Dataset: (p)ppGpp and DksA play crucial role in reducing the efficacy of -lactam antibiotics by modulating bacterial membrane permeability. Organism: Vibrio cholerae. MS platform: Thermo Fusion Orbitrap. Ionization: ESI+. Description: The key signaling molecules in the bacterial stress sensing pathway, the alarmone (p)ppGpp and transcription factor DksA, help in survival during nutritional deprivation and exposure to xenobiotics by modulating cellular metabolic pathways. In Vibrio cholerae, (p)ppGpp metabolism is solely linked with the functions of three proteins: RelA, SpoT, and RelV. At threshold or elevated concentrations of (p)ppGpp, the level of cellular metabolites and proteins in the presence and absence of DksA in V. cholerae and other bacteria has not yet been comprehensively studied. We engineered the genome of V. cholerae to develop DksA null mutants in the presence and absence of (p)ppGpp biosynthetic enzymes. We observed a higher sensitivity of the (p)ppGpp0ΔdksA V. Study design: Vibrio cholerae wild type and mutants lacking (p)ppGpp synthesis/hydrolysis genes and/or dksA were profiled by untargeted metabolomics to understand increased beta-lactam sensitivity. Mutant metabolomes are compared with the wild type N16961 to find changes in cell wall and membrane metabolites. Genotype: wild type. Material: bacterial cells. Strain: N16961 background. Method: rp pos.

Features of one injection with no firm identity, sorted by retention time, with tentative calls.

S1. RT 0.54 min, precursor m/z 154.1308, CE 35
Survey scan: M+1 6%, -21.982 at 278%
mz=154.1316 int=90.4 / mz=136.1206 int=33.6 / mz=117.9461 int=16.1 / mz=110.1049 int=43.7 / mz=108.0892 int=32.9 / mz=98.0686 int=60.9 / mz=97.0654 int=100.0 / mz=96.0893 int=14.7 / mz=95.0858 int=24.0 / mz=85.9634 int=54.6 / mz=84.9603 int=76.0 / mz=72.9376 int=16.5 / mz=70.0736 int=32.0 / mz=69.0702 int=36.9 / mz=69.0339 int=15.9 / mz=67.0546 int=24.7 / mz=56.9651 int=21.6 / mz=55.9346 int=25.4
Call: Mass differences fit H2O to 136.1206, C2H6O to 108.0892, C4H8 to 98.0686. The ion is C10H17O+. The selected precursor is its M+1 isotope peak.

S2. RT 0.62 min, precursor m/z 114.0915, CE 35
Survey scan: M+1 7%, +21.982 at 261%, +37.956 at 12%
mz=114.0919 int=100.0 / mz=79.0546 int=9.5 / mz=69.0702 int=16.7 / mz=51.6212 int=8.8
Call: Mass differences fit H2O + NH3 to 79.0546, CH3NO to 69.0702. The ion is C6H12NO+.

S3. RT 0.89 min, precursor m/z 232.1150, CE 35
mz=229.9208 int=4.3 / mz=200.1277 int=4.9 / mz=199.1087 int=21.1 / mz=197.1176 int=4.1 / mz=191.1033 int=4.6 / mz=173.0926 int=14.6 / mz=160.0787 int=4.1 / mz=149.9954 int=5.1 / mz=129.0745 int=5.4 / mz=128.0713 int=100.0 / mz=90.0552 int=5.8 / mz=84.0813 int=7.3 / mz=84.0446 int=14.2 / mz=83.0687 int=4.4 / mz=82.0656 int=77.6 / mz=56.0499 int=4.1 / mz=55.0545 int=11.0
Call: Small ions: 90.0552 C3H8NO2+, 82.0656 C5H8N+, 55.0545 C4H7+. The spectrum may be mixed.

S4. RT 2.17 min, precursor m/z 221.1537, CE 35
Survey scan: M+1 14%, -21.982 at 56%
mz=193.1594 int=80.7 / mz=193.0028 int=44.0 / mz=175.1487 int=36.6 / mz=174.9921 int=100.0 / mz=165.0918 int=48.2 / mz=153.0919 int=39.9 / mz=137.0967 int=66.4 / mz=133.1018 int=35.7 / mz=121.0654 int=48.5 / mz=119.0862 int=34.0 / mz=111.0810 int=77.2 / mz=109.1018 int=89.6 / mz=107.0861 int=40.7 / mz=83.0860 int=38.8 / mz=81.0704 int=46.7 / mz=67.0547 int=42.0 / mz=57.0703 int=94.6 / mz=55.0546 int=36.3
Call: Mass differences fit CO to 193.1594, CH2O2 to 175.1487, C4H8 to 165.0918, C5H8 to 153.0919. The ion is C14H21O2+.

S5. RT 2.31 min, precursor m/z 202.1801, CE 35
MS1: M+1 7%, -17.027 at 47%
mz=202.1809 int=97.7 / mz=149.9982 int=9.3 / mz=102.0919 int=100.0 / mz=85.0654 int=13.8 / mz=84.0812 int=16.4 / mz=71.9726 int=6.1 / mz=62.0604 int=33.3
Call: [M+H]+ of C11H23NO2; best candidate, uncertain: 4-Hydroxy-1-(2-hydroxyethyl)-2,2,6,6-tetramethylpiperidine, CC1(C)CC(O)CC(C)(C)N1CCO.
Candidates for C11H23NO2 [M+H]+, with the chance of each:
4-Hydroxy-1-(2-hydroxyethyl)-2,2,6,6-tetramethylpiperidine, CC1(C)CC(O)CC(C)(C)N1CCO 0.70
1-(2-hydroxyethyl)-2,2,5,5-tetramethylpiperidin-4-ol, CC1(C)CN(CCO)C(C)(C)CC1O 0.06
1-(2-hydroxyethyl)-2,2,5,6-tetramethylpiperidin-4-ol, CC1C(O)CC(C)(C)N(CCO)C1C 0.05
something else 0.19

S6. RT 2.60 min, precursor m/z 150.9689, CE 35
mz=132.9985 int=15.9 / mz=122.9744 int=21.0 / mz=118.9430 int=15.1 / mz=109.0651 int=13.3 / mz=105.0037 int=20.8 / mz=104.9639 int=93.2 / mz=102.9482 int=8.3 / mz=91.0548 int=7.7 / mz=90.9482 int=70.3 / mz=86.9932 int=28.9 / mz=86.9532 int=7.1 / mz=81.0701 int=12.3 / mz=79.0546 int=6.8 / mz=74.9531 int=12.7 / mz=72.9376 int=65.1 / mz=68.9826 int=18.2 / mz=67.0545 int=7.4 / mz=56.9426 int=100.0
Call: Reads as iron adduct ion (FeC2H7O4+). The spectrum may be mixed.

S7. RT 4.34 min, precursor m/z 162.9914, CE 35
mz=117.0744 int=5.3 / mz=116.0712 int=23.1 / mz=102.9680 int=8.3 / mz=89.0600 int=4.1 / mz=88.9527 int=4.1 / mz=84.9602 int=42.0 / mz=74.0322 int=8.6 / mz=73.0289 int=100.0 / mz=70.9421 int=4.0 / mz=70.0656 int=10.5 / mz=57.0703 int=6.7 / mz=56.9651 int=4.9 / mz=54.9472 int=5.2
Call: Unknown. The spectrum may be mixed.

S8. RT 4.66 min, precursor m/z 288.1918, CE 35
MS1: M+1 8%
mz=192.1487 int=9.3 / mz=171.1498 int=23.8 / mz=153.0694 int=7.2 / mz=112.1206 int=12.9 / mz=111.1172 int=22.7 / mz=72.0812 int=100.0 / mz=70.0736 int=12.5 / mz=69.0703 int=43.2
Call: Ion C13H26N3O4+, likely [M+H]+ of C13H25N3O4; structure open. A better scan would help confirm this.
Candidates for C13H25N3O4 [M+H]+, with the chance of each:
Ile-Val-Gly, CCC(C)C(N)C(=O)NC(C(=O)NCC(=O)O)C(C)C 0.39
Val-Ile-Gly, CCC(C)C(NC(=O)C(N)C(C)C)C(=O)NCC(=O)O 0.03
something else 0.58
